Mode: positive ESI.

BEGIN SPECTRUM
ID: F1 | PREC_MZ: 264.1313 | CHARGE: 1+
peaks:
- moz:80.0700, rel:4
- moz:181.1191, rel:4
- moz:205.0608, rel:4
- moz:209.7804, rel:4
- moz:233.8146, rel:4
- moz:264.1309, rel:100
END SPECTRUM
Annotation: The ion is C11H19N3NaO3+. This ion alone may not settle the call. RT 555 s. CE 35.

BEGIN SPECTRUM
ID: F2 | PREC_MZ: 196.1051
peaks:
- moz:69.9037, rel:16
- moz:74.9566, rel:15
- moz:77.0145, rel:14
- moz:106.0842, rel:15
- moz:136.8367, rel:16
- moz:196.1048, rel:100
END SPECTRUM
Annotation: The ion is C7H15N3NaO2+. This ion alone may not settle the call. RT 559 s. CE 35.

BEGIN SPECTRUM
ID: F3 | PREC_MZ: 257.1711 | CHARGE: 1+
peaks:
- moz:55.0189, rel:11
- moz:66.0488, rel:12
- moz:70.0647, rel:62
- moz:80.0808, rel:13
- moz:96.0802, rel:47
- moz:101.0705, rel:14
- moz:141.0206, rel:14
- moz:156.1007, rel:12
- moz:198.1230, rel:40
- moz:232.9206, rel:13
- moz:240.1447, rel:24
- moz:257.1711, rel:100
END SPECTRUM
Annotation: Precursor loses NH3 to 240.1447. Best ion formula, uncertain: C10H21N6O2+. This ion alone may not settle the call. RT 550 s. CE 35.

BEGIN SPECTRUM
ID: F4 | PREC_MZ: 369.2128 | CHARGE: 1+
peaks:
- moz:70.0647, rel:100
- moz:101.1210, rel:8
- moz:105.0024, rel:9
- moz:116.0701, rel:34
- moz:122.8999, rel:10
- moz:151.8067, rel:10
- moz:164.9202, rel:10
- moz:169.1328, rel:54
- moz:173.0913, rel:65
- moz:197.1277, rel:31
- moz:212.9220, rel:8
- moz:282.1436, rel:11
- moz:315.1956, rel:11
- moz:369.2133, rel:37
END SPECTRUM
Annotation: [M+H]+ of C17H28N4O5; probably Pro-Val-Gly-Pro, CC(C)C(NC(=O)C1CCCN1)C(=O)NCC(=O)N1CCCC1C(=O)O or a near isomer. Likely class: Polypeptides. RT 554 s. CE 35.
Ranked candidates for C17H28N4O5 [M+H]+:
  Pro-Val-Gly-Pro, CC(C)C(NC(=O)C1CCCN1)C(=O)NCC(=O)N1CCCC1C(=O)O: 71%
  none of these: 29%

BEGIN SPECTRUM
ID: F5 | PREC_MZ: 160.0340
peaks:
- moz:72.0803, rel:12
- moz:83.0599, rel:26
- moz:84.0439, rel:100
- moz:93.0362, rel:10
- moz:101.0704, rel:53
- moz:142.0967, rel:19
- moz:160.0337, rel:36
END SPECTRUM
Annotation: Unknown. RT 550 s. CE 35.

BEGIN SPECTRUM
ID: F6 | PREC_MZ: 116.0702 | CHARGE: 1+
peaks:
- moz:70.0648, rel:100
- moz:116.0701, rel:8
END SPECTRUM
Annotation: Precursor loses CH2O2 to 70.0648. The ion is C5H10NO2+. Possibly formed in the source. RT 551 s. CE 35.

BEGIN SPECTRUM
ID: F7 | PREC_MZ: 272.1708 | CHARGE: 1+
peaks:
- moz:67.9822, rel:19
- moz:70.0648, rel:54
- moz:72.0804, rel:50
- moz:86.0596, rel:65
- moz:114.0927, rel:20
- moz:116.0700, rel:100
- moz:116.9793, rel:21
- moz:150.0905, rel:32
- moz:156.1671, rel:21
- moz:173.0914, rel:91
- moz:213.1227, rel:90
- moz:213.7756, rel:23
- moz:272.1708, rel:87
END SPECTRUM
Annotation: Best ion formula, uncertain: C11H22N5O3+. RT 567 s. CE 35.

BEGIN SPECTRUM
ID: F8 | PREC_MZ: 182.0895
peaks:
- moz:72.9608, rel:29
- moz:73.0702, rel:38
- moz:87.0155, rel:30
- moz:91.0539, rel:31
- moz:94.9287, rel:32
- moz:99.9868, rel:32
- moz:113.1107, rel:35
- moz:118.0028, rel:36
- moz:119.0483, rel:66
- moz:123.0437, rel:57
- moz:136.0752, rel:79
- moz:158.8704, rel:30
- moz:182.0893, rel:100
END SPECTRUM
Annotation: The ion is C6H13N3NaO2+. This ion alone may not settle the call. Much of the strong signal is not assigned to this ion. RT 553 s. CE 35.

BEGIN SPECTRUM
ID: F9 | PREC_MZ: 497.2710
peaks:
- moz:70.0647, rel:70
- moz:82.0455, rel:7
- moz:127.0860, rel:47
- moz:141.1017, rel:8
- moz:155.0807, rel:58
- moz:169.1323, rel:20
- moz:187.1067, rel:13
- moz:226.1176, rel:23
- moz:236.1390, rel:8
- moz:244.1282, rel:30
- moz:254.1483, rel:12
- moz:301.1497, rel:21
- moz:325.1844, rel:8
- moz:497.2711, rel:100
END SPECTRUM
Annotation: C22H37N6O7+; most likely C22H36N6O7 as [M+H]+. No structure assigned. Likely class: Polypeptides. RT 560 s. CE 35.

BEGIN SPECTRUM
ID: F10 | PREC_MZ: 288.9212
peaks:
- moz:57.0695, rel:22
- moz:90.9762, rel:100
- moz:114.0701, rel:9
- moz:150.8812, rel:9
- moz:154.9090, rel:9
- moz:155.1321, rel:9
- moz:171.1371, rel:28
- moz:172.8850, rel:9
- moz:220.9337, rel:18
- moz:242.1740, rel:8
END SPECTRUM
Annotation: Unknown. RT 563 s. CE 35.

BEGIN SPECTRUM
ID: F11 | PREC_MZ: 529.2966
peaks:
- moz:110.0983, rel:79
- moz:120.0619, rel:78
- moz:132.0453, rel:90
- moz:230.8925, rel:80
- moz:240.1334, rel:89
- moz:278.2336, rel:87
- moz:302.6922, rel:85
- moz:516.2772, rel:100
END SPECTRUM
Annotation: Best ion formula, uncertain: C23H41N6O8+. A better scan would help confirm this. Much of the strong signal is not assigned to this ion. RT 564 s. CE 35.

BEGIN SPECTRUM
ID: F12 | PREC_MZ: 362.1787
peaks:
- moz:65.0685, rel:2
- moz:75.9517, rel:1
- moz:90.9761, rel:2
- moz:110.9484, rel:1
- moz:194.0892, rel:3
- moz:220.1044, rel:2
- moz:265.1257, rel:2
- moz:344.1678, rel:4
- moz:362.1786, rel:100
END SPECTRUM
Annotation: Precursor loses H2O to 344.1678. Best ion formula, uncertain: C15H25N5NaO4+. A better scan would help confirm this. RT 556 s. CE 35.
Ranked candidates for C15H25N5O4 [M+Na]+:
  CC(NC(=O)C1CCCN1)C(=O)N1CCCC1C(=O)NCC(N)=O (in silico): 12%
  none of these: 88%

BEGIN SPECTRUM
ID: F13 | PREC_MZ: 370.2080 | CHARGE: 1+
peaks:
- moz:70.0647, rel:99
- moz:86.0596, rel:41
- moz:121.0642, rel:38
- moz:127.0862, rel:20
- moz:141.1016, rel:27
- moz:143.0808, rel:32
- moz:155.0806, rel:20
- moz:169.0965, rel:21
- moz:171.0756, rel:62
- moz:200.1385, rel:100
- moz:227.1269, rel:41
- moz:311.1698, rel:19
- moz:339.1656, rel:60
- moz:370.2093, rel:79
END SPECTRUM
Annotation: Precursor loses CH5N to 339.1656. RT 551 s. CE 35.

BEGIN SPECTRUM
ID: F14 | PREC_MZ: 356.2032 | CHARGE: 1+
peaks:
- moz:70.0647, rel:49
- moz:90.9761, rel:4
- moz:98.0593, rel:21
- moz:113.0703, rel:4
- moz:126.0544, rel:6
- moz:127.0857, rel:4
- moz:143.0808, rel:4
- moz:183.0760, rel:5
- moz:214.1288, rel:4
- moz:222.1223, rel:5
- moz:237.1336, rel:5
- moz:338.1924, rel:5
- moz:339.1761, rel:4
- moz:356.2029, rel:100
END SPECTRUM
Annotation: Formula candidates: C22H30NOS+ (score 0.23, explains 33%). RT 569 s. CE 35.

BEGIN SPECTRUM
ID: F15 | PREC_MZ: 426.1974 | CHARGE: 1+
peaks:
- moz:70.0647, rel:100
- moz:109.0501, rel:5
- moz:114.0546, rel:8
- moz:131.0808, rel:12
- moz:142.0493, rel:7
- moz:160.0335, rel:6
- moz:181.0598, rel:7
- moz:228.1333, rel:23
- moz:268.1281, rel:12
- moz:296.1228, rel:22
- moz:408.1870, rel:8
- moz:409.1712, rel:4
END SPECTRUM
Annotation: No confident match or formula. RT 550 s. CE 35.

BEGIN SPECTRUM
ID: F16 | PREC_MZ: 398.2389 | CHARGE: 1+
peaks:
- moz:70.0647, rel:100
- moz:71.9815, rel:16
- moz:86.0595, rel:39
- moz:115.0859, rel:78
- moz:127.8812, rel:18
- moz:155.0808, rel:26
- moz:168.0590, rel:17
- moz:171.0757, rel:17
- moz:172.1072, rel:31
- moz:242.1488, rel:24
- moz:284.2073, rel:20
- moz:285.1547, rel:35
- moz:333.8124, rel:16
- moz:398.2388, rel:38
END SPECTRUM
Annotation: C18H32N5O5+; most likely C18H31N5O5 as [M+H]+. No structure assigned. RT 550 s. CE 35.

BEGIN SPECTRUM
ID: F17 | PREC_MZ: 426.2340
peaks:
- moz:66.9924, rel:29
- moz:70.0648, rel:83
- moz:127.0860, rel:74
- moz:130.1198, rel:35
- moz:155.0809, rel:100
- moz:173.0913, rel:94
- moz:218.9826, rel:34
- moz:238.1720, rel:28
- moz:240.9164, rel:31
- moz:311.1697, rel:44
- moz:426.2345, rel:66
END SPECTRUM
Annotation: Tentatively CC(C)C(NC(=O)C1CCCN1C(=O)CN)C(=O)NCC(=O)N1CCCC1C(=O)O or a related isomer (C19H31N5O6, [M+H]+). RT 564 s. CE 35.
Ranked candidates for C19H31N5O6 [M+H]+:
  CC(C)C(NC(=O)C1CCCN1C(=O)CN)C(=O)NCC(=O)N1CCCC1C(=O)O: 64%
  none of these: 36%

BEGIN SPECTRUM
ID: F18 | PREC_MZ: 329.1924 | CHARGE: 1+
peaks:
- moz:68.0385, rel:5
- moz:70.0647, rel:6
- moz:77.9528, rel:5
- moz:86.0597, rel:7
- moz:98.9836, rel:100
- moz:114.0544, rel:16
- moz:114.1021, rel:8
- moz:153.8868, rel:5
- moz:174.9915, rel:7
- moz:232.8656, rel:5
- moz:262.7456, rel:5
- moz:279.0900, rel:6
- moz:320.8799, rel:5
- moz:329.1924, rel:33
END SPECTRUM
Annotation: Unknown. RT 561 s. CE 35.

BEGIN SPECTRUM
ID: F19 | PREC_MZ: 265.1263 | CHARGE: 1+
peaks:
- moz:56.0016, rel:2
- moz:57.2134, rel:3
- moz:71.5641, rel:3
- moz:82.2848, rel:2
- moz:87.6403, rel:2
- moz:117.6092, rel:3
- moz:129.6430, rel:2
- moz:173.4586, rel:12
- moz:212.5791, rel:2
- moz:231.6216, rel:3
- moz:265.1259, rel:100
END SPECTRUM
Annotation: Best ion formula, uncertain: C10H18N4NaO3+. This ion alone may not settle the call. RT 566 s. CE 35.

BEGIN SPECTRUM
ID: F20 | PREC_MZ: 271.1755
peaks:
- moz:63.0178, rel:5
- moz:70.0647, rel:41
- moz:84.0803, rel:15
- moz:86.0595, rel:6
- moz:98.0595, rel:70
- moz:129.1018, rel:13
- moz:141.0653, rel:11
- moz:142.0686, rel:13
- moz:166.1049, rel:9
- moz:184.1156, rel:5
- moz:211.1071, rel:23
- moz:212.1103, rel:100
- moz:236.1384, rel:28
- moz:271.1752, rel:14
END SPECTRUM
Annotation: C12H23N4O3+; most likely C12H22N4O3 as [M+H]+. No structure assigned. The spectrum may be mixed. RT 551 s. CE 35.
Ranked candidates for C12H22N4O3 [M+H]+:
  NCCCCC(NC(=O)C1CCCN1C=O)C(N)=O (in silico): 20%
  none of these: 80%

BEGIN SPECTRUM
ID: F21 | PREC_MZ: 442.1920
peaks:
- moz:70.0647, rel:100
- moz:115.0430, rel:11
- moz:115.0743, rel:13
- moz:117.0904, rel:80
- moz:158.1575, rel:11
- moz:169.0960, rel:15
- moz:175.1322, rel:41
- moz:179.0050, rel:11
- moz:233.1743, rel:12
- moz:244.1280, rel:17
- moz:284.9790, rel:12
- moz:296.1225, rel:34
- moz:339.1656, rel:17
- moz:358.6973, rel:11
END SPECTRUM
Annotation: C18H28N5O8+; most likely C18H27N5O8 as [M+H]+. No structure assigned. The spectrum may be mixed. RT 564 s. CE 35.
Ranked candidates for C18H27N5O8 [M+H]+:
  NC(=O)CCC(NC(=O)C1CCCN1C(=O)C(CO)NC(=O)C1CCC(=O)N1)C(=O)O (in silico): 13%
  none of these: 87%

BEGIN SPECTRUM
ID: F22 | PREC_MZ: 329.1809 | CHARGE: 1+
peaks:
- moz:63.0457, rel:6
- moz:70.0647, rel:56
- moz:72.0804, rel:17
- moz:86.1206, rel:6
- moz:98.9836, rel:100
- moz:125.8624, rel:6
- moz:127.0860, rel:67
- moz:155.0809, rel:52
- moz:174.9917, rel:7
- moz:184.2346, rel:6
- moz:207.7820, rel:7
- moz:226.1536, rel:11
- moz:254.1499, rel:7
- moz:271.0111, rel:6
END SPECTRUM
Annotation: C14H25N4O5+; most likely C14H24N4O5 as [M+H]+. No structure assigned. Likely class: Polypeptides. RT 564 s. CE 35.
Ranked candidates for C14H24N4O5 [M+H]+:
  CC(C)C(NC(=O)C1CCCN1C(=O)CN)C(=O)NCC(=O)O (in silico): 19%
  none of these: 81%

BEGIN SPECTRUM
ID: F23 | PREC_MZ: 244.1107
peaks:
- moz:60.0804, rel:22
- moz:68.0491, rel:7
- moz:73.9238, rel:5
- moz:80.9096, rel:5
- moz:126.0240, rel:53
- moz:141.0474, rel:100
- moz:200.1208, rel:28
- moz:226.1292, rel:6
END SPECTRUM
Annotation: Precursor loses CO2 to 200.1208. Likely S-methyl-ergothioneine, CSc1ncc(CC(C(=O)[O-])[N+](C)(C)C)[nH]1 (C10H17N3O2S, [M+H]+). RT 561 s. CE 35.
Ranked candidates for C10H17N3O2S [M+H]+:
  S-methyl-ergothioneine, CSc1ncc(CC(C(=O)[O-])[N+](C)(C)C)[nH]1: 81%
  none of these: 19%

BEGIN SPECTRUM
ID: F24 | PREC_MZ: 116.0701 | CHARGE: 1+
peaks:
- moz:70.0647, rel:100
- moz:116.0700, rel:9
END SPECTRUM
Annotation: Precursor loses CH2O2 to 70.0647. Likely Proline, O=C(O)C1CCCN1 (C5H9NO2, [M+H]+). A better scan would help confirm this. RT 554 s. CE 35.
Ranked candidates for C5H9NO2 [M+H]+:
  Proline, O=C(O)C1CCCN1: 76%
  none of these: 24%

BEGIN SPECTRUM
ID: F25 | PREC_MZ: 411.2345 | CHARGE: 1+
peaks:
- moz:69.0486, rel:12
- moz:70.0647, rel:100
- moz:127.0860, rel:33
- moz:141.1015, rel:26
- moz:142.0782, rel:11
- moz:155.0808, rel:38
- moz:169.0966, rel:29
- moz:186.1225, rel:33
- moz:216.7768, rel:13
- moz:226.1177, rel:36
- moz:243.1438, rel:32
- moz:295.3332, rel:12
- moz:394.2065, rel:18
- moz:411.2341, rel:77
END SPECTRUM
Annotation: Precursor loses NH3 to 394.2065. RT 557 s. CE 35.

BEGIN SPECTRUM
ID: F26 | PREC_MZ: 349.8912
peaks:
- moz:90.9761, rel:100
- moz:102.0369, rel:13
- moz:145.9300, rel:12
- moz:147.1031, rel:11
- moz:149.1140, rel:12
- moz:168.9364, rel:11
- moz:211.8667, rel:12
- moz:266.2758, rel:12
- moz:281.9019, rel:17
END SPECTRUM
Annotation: Reads as inorganic or metal-containing ion. RT 565 s. CE 35.

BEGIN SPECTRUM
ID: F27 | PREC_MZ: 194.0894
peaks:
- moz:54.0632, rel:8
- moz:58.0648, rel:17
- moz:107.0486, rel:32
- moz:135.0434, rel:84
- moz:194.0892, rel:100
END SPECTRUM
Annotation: Best ion formula, uncertain: C7H13N3NaO2+. RT 565 s. CE 35.

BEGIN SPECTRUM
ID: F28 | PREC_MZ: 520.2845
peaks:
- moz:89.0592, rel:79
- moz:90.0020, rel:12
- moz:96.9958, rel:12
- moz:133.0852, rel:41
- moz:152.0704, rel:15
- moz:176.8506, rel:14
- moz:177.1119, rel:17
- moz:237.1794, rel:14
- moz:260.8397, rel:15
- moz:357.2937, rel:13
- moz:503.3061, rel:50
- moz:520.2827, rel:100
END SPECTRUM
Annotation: No confident match or formula. The spectrum may be mixed. RT 553 s. CE 35.

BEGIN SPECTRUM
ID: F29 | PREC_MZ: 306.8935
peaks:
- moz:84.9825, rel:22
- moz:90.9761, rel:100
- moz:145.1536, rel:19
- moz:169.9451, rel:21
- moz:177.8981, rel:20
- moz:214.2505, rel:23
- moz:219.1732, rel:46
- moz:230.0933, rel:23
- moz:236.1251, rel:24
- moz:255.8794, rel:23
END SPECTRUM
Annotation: Reads as inorganic or metal-containing ion. A better scan would help confirm this. RT 560 s. CE 35.

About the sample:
Species: Homo sapiens
Instrument: Obitrap ID-X Tribrid
Sample: method: HILIC, positive ESI, metabolomics; clinical group: deceased body donor; material: tibial bone; time: 834 days post-mortem; decomposition stage: Skeletonised
Study: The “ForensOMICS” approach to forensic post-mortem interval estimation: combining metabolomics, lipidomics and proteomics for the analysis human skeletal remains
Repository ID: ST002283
